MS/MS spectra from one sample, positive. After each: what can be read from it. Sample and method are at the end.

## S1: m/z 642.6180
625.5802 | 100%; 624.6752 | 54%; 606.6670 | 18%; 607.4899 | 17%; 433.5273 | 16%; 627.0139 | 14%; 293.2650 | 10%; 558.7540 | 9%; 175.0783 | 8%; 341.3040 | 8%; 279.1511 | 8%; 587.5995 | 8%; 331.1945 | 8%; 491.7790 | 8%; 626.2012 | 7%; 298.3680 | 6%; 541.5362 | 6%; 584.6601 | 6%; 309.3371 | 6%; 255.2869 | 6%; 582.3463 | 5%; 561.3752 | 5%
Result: Best ion formula, uncertain: C43H80NO2+. tR 73.5 min.

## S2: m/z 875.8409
619.7106 | 100% <C44H91+>; 647.7536 | 30%; 593.6735 | 12%; 591.6930 | 9%; 563.6089 | 9%; 565.6813 | 7%; 551.6197 | 7%; 523.6389 | 6%; 859.0358 | 3%; 607.7202 | 3%; 576.6879 | 3%; 537.5970 | 3%; 577.7122 | 2%; 579.7288 | 2%; 578.6726 | 2%
Result: Ion C57H111O5+, likely [M+H]+ of C57H110O5; structure open. This scan alone may not settle the call. (p = 0.87). tR 73.7 min.

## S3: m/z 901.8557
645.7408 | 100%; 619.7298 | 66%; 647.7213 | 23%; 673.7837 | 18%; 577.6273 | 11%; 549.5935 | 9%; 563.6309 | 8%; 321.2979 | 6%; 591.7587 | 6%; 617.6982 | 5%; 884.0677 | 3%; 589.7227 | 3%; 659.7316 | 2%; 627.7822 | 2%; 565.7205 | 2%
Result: Ion formula C59H113O5+; adduct and structure open. This scan alone may not settle the call. tR 73.6 min.

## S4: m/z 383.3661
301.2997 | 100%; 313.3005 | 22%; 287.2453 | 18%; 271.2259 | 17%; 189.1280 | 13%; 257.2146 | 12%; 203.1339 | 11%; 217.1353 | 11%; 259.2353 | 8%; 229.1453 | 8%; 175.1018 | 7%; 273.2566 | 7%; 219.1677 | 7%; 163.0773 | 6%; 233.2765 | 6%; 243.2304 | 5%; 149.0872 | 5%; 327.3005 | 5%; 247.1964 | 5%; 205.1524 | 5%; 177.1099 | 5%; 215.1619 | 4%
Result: Best ion formula, uncertain: C28H47+. This scan alone may not settle the call. Some main peaks are unassigned, so the spectrum may be mixed. tR 73.7 min.

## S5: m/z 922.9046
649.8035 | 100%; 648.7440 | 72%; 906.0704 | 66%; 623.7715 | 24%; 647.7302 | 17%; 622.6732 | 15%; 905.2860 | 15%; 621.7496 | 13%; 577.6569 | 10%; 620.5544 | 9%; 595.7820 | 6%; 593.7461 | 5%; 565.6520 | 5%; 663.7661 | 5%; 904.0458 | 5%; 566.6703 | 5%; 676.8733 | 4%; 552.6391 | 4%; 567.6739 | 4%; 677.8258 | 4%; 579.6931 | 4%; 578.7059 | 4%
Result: Best ion formula, uncertain: C59H118NO5+. What was isolated is the M+2 isotope of that ion. tR 74.1 min.

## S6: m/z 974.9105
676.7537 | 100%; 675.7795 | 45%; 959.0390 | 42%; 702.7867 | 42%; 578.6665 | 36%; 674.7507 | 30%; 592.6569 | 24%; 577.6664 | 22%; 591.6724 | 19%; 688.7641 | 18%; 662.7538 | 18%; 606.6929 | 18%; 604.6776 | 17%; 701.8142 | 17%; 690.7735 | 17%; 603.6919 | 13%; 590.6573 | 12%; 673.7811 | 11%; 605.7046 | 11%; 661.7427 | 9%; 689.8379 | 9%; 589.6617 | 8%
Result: Best ion formula, uncertain: C62H120NO6+. tR 73.4 min.

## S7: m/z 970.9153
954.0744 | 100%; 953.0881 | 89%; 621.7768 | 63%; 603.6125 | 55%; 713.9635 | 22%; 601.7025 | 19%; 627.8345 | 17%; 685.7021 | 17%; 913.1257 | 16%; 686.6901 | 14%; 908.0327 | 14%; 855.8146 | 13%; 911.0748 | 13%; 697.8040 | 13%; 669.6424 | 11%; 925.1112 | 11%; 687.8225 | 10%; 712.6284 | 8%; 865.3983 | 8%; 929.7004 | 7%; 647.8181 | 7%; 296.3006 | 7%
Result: Best ion formula, uncertain: C63H120NO5+. tR 73.9 min.

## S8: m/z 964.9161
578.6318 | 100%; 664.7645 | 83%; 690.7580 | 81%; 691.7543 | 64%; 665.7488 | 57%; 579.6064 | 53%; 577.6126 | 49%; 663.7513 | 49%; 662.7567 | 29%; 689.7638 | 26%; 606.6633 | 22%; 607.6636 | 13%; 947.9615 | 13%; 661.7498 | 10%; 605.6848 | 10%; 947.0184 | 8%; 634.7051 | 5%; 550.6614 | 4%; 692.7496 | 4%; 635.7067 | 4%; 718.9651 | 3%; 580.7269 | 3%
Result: Best ion formula, uncertain: C61H120NO6+. What was isolated is the M+2 isotope of that ion. tR 73.7 min.

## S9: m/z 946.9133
673.7414 | 100%; 647.7066 | 55% <C45H91O+>; 929.9105 | 51%; 577.5959 | 10%; 563.6094 | 6%; 619.6662 | 5%; 591.6997 | 4%; 645.7210 | 3%
Result: Best ion formula, uncertain: C61H120NO5+. This scan alone may not settle the call. (p = 0.90). tR 73.9 min.

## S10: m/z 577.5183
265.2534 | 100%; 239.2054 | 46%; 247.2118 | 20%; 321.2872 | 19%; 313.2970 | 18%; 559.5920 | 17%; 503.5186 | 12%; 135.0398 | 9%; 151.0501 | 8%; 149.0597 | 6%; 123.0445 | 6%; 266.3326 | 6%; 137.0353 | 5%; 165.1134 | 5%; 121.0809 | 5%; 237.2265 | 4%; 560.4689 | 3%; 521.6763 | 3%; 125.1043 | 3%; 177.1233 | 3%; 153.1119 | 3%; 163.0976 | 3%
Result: Best ion formula, uncertain: C37H69O4+. tR 73.7 min.

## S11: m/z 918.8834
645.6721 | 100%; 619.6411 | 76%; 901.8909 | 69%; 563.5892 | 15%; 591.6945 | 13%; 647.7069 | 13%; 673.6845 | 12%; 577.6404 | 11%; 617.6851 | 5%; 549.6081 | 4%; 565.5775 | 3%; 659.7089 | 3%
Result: Best ion formula, uncertain: C59H116NO5+. tR 73.5 min.

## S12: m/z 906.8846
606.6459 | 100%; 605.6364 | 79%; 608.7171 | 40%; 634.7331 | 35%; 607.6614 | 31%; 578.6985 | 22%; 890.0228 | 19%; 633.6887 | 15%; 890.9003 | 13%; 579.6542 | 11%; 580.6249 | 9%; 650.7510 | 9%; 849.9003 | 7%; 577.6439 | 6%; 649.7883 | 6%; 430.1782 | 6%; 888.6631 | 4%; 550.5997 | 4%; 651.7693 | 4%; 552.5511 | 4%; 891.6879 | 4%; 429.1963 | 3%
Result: Best ion formula, uncertain: C58H116NO5+. This scan alone may not settle the call. tR 74.0 min.

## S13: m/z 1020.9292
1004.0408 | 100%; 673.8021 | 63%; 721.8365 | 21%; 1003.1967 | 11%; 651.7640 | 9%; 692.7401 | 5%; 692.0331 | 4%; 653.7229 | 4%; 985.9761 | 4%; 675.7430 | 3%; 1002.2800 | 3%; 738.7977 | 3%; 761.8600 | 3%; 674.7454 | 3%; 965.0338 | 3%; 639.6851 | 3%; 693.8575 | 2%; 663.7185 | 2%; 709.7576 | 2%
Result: Best ion formula, uncertain: C67H122NO5+. This scan alone may not settle the call. tR 73.5 min.

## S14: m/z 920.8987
647.6942 | 100%; 903.9435 | 34%; 621.6680 | 16%; 619.7531 | 9%; 593.5857 | 5% <C39H77O3+>; 565.7022 | 5%; 551.5416 | 5% <C36H71O3+>; 903.2290 | 4%; 675.8303 | 4%; 591.7277 | 3%; 577.7004 | 3%; 563.6133 | 2%
Result: Best ion formula, uncertain: C59H118NO5+. This scan alone may not settle the call. (p = 0.77). tR 74.0 min.

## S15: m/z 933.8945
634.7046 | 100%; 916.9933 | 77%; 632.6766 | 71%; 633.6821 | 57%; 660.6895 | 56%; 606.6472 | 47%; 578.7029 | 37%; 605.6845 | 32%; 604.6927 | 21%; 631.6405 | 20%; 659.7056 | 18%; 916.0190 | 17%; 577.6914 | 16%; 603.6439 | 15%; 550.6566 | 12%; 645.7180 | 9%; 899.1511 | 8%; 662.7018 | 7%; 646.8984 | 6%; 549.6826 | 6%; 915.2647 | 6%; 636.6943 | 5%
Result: Best ion formula, uncertain: C59H117N2O5+. This scan alone may not settle the call. tR 73.6 min.

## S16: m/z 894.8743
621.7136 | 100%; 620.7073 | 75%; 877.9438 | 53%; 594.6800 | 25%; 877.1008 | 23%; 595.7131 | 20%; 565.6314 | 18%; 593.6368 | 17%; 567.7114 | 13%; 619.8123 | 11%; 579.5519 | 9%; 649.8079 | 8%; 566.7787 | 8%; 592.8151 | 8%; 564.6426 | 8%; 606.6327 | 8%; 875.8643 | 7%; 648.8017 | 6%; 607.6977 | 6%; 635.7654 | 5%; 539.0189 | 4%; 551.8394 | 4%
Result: Best ion formula, uncertain: C57H114NO5+. What was isolated is the M+2 isotope of that ion. tR 73.5 min.

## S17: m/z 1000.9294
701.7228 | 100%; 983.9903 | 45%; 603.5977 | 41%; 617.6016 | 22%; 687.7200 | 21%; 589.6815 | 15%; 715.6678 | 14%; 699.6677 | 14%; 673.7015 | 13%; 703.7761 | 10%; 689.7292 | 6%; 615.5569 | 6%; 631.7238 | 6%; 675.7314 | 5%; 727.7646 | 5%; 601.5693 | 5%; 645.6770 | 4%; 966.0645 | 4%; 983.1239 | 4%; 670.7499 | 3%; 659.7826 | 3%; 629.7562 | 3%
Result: Best ion formula, uncertain: C64H122NO6+. This scan alone may not settle the call. tR 73.5 min.

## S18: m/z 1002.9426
703.7193 | 100%; 603.5975 | 41%; 689.7038 | 26%; 617.6051 | 23%; 985.9632 | 16%; 701.7347 | 16%; 605.6144 | 10%; 717.7524 | 10%; 675.6875 | 8%; 589.5659 | 7%; 591.6099 | 6% <C40H79O2+>; 631.7057 | 5%; 729.7225 | 4%; 619.6973 | 4%; 715.6949 | 3%; 645.6697 | 3%; 577.5787 | 3%; 705.8036 | 3%; 731.8450 | 2%; 687.7166 | 2%
Result: Best ion formula, uncertain: C64H124NO6+. (p = 0.66). tR 74.0 min.

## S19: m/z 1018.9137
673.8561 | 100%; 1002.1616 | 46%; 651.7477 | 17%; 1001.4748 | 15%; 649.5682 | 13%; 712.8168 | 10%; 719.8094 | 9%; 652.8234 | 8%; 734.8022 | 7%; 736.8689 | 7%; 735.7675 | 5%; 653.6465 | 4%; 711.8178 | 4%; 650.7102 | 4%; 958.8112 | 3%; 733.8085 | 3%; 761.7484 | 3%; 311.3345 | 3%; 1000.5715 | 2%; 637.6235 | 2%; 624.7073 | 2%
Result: Best ion formula, uncertain: C67H120NO5+. This scan alone may not settle the call. tR 73.3 min.

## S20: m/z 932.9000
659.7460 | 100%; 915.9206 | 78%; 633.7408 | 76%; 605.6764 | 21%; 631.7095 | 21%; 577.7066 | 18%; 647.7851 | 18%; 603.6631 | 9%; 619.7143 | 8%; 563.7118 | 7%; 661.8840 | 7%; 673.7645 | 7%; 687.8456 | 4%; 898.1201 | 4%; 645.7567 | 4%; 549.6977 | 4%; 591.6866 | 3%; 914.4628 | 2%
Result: Best ion formula, uncertain: C60H118NO5+. tR 73.8 min.

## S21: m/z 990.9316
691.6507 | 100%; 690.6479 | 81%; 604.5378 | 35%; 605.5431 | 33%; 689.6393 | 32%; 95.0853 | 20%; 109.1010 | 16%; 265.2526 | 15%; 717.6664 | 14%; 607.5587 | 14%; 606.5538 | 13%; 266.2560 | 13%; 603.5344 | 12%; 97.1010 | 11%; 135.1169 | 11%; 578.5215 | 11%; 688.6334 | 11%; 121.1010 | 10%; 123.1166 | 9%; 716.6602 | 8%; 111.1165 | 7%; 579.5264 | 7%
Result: Best ion formula, uncertain: C63H122NO6+. What was isolated is the M+2 isotope of that ion. tR 73.7 min.

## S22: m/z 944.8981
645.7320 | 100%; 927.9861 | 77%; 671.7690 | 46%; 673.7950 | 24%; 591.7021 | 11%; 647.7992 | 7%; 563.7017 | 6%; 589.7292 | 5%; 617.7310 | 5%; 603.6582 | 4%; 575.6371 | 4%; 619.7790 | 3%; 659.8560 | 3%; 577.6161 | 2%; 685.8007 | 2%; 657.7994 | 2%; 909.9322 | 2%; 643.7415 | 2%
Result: Best ion formula, uncertain: C61H118NO5+. This scan alone may not settle the call. tR 73.5 min.

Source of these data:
Source: Homo sapiens
Acquired on: LTQ Orbitrap Velos
Material: Calu-3 2B4 cells
Method: lipidomics, positive mode
Treatment: MERS-CoV delta4b mutant infection
Time: 12 hours
Title: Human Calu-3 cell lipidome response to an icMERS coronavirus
